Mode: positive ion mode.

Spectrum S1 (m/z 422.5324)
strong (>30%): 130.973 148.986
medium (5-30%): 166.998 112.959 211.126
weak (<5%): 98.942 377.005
Reads as inorganic or metal-containing ion. Elutes at 5 s.

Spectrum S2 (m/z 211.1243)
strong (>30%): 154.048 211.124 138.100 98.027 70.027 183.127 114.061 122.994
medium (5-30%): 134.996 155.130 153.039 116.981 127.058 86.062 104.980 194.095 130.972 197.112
Formula: undetermined. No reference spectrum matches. Elutes at 8 s.

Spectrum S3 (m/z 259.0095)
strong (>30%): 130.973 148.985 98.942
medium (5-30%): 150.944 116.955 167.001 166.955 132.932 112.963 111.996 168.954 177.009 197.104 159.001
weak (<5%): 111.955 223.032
Reads as inorganic or metal-containing ion. Elutes at 18 s.

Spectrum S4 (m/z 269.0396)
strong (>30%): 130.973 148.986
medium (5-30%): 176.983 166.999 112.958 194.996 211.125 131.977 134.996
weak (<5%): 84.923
Reads as inorganic or metal-containing ion. Elutes at 23 s.

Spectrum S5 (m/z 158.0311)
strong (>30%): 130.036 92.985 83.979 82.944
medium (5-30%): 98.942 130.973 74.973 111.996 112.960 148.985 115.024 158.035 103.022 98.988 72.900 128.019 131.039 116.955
Precursor loses CO to 130.036, HNCO to 115.024. Formula: undetermined. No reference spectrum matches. Elutes at 34 s.

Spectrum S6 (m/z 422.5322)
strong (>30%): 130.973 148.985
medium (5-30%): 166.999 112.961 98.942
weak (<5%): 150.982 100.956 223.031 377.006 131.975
Reads as inorganic or metal-containing ion. Elutes at 39 s.

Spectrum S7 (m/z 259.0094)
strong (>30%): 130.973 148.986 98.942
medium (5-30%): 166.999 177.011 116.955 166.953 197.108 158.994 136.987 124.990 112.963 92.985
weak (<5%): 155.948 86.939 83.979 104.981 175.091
Reads as inorganic or metal-containing ion. Elutes at 56 s.

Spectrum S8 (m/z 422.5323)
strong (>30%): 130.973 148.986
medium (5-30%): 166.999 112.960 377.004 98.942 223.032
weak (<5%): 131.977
Reads as inorganic or metal-containing ion. Elutes at 80 s.

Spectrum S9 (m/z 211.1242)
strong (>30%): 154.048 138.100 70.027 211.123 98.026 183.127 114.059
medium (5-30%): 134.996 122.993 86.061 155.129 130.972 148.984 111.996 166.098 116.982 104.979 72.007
Formula: undetermined. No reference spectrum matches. Elutes at 80 s.

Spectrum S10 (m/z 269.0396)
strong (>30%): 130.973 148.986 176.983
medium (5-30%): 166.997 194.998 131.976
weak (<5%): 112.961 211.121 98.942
Reads as inorganic or metal-containing ion. Elutes at 104 s.

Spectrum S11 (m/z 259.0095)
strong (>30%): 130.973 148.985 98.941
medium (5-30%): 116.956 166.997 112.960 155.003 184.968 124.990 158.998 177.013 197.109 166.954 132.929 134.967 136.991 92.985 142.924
Reads as inorganic or metal-containing ion. Elutes at 110 s.

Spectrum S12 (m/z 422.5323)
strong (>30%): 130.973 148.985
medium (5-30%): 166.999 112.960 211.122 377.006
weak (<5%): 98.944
Reads as inorganic or metal-containing ion. Elutes at 114 s.

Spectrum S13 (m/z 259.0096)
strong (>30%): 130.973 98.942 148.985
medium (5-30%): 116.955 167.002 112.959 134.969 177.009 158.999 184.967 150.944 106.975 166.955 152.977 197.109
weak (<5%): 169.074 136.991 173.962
Reads as inorganic or metal-containing ion. Elutes at 131 s.

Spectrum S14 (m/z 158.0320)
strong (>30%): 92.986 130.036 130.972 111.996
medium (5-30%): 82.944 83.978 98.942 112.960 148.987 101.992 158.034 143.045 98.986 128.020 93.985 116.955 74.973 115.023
Precursor loses CO to 130.036. Formula: undetermined. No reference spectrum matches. Elutes at 144 s.

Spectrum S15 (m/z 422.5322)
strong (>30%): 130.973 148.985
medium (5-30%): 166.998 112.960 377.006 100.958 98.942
Reads as inorganic or metal-containing ion. Elutes at 155 s.

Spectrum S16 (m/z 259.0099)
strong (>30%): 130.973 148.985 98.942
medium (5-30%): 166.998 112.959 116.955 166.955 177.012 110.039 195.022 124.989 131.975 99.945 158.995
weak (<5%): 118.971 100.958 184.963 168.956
Reads as inorganic or metal-containing ion. A better scan would help confirm this. Elutes at 169 s.

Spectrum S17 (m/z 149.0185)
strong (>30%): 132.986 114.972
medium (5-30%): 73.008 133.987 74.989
Reads as inorganic or metal-containing ion. Elutes at 176 s.

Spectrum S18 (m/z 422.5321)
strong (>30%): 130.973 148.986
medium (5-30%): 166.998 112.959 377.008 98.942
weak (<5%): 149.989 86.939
Reads as inorganic or metal-containing ion. Elutes at 194 s.

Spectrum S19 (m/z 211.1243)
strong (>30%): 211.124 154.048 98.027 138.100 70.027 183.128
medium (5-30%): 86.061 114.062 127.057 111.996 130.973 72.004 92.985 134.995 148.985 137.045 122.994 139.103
Precursor loses CO to 183.128. Formula: undetermined. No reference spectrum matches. Elutes at 226 s.

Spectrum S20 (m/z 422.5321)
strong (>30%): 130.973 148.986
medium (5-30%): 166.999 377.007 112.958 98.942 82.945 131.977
Reads as inorganic or metal-containing ion. Elutes at 234 s.

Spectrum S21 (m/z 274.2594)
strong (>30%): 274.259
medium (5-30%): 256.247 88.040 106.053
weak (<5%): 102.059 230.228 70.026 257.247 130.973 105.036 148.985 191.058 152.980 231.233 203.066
Precursor loses H2O to 256.247. Formula: undetermined. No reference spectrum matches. Elutes at 252 s.

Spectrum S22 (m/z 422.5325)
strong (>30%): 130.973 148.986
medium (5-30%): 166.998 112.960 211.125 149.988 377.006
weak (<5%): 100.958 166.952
Reads as inorganic or metal-containing ion. Elutes at 274 s.

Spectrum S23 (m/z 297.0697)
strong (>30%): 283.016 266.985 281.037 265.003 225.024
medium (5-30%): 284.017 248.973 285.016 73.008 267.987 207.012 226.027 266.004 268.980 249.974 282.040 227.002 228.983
Reads as metal adduct ion. Elutes at 287 s.

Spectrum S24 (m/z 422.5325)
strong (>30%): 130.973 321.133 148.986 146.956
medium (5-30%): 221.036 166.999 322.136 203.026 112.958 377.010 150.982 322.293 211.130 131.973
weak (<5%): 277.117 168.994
Reads as inorganic or metal-containing ion. A better scan would help confirm this. Elutes at 312 s.

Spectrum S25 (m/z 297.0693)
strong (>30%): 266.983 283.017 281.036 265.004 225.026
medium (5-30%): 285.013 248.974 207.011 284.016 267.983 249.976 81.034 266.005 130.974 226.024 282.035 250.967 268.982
Reads as metal adduct ion. Elutes at 318 s.

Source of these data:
Mass spectrometer: impact HD
Study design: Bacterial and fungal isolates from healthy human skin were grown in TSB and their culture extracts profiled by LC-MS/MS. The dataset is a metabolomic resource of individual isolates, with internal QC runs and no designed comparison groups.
Run type: pooled QC
Title: Human Skin Microbiome Isolates
Accession: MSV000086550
